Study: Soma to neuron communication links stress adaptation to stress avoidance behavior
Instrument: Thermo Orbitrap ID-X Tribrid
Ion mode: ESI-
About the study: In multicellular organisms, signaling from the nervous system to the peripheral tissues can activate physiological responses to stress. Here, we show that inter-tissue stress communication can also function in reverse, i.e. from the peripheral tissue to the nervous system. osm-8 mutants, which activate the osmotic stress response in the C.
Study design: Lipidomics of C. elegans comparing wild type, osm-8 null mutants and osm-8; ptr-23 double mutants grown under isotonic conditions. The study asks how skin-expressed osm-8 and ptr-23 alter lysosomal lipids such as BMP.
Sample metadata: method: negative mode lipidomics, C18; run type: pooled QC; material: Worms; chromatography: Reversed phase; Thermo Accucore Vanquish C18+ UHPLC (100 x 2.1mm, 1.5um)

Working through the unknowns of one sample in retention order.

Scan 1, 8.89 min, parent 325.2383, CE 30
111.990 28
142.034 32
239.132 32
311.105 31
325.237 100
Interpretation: Ion formula probably C19H33O4-. This scan alone may not settle the call. The spectrum may be mixed.

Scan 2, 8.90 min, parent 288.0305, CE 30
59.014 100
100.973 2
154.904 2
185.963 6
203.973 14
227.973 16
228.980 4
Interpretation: Ranked ion formulas (unconfirmed): C11H12Cl2N3O2- (score 0.29, explains 65%). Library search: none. The spectrum may be mixed.

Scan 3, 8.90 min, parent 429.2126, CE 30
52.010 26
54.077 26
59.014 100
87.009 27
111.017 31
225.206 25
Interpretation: Ion formula probably C21H33O9-. This scan alone may not settle the call. Confidence 0.82. The spectrum may be mixed.
Peak formulas, by exact mass: 59.014 C2H3O2-; 87.009 C3H3O3-

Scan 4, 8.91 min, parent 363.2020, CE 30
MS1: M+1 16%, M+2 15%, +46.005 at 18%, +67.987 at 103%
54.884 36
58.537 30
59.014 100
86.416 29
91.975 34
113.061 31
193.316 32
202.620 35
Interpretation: The ion is C17H31O8-. Confidence 0.97.
Peak formulas, by exact mass: 59.014 C2H3O2-; 113.061 C6H9O2-

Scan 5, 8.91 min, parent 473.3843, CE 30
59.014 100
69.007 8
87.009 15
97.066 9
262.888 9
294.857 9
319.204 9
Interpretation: Ion formula probably C27H53O6-. This scan alone may not settle the call. Confidence 0.82. The spectrum may be mixed.
Peak formulas, by exact mass: 59.014 C2H3O2-; 87.009 C3H3O3-; 97.066 C6H9O-

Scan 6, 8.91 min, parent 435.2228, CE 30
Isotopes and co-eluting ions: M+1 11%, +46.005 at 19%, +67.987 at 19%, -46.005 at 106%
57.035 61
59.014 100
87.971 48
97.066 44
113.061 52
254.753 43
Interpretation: Ion formula probably C20H35O10-. This scan alone may not settle the call. Confidence 0.87.
Peak formulas, by exact mass: 57.035 C3H5O-; 59.014 C2H3O2-; 97.066 C6H9O-; 113.061 C6H9O2-

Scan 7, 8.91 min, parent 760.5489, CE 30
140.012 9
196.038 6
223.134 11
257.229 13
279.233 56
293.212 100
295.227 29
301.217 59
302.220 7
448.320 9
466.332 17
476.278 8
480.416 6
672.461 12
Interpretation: Tentatively the lipid PE O-36:2;O2 (C41H80NO9P, [M-H]-). Confidence 0.60. The spectrum may be mixed.
Peak formulas, by exact mass: 140.012 C2H7NO4P-; 196.038 C5H11NO5P-; 223.134 C13H19O3-; 279.233 C18H31O2-; 293.212 C18H29O3-; 295.227 C18H31O3-; 301.217 C20H29O2-; 448.320 C23H47NO5P-; 476.278 C23H43NO7P-; 672.461 C36H67NO8P- loss of C5H12O

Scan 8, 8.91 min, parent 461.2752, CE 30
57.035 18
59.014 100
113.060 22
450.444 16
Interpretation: Ion formula probably C23H41O9-. Another ion of the same compound would help confirm this. Confidence 0.78. The spectrum may be mixed.
Peak formulas, by exact mass: 57.035 C3H5O-; 59.014 C2H3O2-; 113.060 C6H9O2-
